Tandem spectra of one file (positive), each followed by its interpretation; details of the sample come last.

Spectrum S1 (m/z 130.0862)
83.061 7, 84.045 37 [C4H6NO+ (C2H6O lost)], 84.081 100 [C5H10N+ (CH2O2 lost)], 85.085 6, 90.055 3, 130.086 38 [precursor]
Annotation: [M+H]+ of C6H11NO2; best candidate, uncertain: Pipecolic acid, O=C(O)C1CCCCN1. Class: Carboxylic acids and derivatives. RT 0.3 min.
Chance of each structure for C6H11NO2 [M+H]+: Pipecolic acid, O=C(O)C1CCCCN1 69%; something else 31%

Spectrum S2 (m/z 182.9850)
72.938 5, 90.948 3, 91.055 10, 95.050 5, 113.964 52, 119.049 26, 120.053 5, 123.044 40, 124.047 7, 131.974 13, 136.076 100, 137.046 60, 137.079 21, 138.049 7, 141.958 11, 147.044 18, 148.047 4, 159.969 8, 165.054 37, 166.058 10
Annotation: Probably not a sample metabolite as such: iron adduct ion, FeC5H7N2O2+. A better scan would help confirm this. RT 0.3 min.

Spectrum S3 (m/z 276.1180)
59.979 8, 69.034 12 [C4H5O+], 80.949 11, 84.045 43 [C4H6NO+], 85.029 30 [C4H5O2+], 86.097 76 [C5H12N+], 87.100 8, 88.040 13 [C3H6NO2+], 97.029 16 [C5H5O2+], 99.045 7 [C5H7O2+], 101.071 9 [C4H9N2O+], 114.055 9 [C5H8NO2+], 125.071 18 [C6H9N2O+], 127.039 16 [C6H7O3+], 128.107 10 [C7H14NO+], 130.050 100 [C5H8NO3+], 132.102 32 [C6H14NO2+], 139.073 9, 144.023 13, 144.102 16 [C7H14NO2+], 147.076 69 [C5H11N2O3+], 148.061 8 [C5H10NO4+], 149.019 14 [C3H5N2O5+], 161.068 15, 163.061 67, 200.085 11, 210.113 10, 212.128 25, 230.138 91, 231.142 9, 245.037 9, 248.149 14, 258.134 68, 259.137 14, 260.112 7, 276.119 13 [precursor]
Annotation: The ion is C10H18N3O6+. A better scan would help confirm this. RT 0.3 min.

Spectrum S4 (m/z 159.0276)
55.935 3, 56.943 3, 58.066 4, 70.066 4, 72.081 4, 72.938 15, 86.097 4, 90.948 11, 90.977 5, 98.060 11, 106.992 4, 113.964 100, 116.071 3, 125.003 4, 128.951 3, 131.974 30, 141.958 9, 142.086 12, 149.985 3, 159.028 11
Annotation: Likely inorganic or metal-containing ion. A better scan would help confirm this. RT 0.3 min.

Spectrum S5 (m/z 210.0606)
50.932 2, 80.948 10, 82.945 5, 86.097 4, 109.102 3, 111.008 7 [C5H3O3+ (CH9NO4 lost)], 115.111 3, 124.952 12, 125.071 4, 129.018 100 [C5H5O4+ (CH7NO3 lost)], 130.022 4, 133.941 3, 139.002 23, 142.963 8, 147.029 37 [C5H7O5+ (CH5NO2 lost)], 148.032 3, 149.060 3, 151.992 3, 157.013 42 [C6H5O5+ (2 H2O + NH3 lost)], 158.017 3, 163.977 3, 172.154 3, 175.024 10 [C6H7O6+ (H2O + NH3 lost)], 195.076 11
Annotation: Likely Citric acid, O=C(O)CC(O)(CC(=O)O)C(=O)O (C6H8O7, [M+NH4]+). Class: Carboxylic acids and derivatives. RT 0.3 min.
Chance of each structure for C6H8O7 [M+NH4]+: Citric acid, O=C(O)CC(O)(CC(=O)O)C(=O)O 90%; something else 10%

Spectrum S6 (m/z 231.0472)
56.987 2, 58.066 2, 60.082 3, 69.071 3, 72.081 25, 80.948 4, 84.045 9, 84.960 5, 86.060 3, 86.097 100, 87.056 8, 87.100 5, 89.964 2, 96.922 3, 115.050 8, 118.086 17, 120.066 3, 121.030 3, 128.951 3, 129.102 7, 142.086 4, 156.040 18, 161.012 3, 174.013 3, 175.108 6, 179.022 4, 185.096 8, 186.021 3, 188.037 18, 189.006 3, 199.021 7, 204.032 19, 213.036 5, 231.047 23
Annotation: Small ions: 115.050 C4H7N2O2+. RT 0.3 min.

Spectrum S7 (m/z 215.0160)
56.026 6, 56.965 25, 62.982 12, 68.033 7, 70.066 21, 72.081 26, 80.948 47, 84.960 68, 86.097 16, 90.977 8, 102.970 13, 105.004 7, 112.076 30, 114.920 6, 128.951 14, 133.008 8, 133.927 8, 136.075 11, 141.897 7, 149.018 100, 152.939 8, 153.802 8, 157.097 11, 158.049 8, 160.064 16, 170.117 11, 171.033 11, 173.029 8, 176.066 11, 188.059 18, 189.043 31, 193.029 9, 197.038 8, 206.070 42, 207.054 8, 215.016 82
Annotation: Unknown. RT 0.4 min.

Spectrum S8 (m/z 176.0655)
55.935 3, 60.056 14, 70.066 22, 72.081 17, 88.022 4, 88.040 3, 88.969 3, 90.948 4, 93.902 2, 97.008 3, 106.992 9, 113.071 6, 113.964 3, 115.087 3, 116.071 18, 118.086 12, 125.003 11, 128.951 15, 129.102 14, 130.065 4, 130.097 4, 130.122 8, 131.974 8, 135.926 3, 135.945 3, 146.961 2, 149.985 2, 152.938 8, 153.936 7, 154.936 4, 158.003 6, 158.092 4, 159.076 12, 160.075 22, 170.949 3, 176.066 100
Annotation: Small ions: 113.071 C5H9N2O+, 88.040 C3H6NO2+. RT 0.4 min.

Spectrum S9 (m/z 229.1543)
57.984 1, 58.066 2 [C3H8N+], 58.079 1, 60.081 2 [C3H10N+], 70.066 6 [C4H8N+], 82.945 1, 84.960 2, 86.097 1 [C5H12N+], 97.082 1, 114.066 3, 124.076 1 [C7H10NO+], 133.968 1, 142.086 12 [C7H12NO2+ (C4H9NO lost)], 179.023 3, 185.096 3, 189.006 1, 204.256 1, 207.017 1, 229.154 100 [precursor]
Annotation: Tentative composition C11H21N2O3+. RT 0.4 min.

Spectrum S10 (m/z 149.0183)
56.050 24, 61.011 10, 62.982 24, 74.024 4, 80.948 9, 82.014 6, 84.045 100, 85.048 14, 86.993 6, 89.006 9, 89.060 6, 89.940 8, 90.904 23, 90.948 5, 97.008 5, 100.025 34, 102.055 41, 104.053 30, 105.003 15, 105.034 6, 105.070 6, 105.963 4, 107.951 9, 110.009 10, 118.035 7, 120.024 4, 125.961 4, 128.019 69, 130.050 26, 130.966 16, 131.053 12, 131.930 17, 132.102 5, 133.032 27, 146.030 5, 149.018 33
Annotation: Unknown. RT 0.4 min.

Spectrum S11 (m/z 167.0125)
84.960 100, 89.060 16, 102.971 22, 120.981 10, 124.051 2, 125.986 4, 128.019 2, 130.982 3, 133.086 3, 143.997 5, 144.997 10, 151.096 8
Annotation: Likely inorganic or metal-containing ion. RT 0.4 min.

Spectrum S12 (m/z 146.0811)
61.011 3, 73.011 3, 84.045 92 [C4H6NO+ (C2H6O2 lost)], 84.081 21 [C5H10N+ (CH2O3 lost)], 85.029 3, 86.061 100 [C4H8NO+ (*CCNC(C)=O)], 87.044 6 [C4H7O2+ (*CCCC(=O)O)], 87.064 5, 88.953 2, 100.076 4, 100.112 20, 101.071 6, 101.116 2, 102.055 8 [C4H8NO2+ (C2H4O lost)], 104.071 2, 118.968 3, 123.965 4, 128.020 4, 128.071 3, 130.050 85 [C5H8NO3+ (CH4 lost)], 130.086 8, 146.081 4 [precursor]
Annotation: Likely 4-acetamidobutanoate, CC(=O)NCCCC(=O)O (C6H11NO3, [M+H]+). Class: Carboxylic acids and derivatives. RT 0.4 min.
Chance of each structure for C6H11NO3 [M+H]+: 4-acetamidobutanoate, CC(=O)NCCCC(=O)O 83%; something else 17%

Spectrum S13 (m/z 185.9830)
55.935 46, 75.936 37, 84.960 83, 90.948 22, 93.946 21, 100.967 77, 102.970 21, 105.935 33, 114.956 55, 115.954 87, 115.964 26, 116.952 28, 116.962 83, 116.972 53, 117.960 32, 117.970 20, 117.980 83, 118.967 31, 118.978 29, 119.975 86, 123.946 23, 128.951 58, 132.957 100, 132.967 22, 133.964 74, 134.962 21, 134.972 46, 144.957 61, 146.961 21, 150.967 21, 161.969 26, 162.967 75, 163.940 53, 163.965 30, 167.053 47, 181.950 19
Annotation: Likely inorganic or metal-containing ion. RT 0.4 min.

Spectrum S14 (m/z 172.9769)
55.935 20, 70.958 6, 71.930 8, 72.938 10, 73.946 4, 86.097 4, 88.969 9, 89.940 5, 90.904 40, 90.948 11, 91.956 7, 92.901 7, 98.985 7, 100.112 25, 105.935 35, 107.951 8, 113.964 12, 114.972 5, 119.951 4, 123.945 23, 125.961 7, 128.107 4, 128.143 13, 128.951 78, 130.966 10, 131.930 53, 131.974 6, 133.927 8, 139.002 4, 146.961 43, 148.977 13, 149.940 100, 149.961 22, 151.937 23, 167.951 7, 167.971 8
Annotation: Likely inorganic or metal-containing ion. RT 0.4 min.

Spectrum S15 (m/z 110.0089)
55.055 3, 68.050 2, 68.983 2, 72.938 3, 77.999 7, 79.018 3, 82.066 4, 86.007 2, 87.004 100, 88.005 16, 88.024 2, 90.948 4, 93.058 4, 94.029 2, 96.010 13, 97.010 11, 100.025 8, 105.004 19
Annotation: Probably not a sample metabolite as such: magnesium adduct ion, MgC3H4NO2+. RT 0.4 min.

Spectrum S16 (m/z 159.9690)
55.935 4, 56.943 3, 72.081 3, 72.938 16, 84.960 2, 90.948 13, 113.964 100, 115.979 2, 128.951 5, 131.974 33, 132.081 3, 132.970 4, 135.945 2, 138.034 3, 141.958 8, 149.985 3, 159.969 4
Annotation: Likely inorganic or metal-containing ion. RT 0.4 min.

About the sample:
Sample origin: Homo sapiens
Acquired on: Q Exactive
Sample: material: blood plasma
Project: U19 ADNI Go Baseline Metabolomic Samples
Keywords: plasma
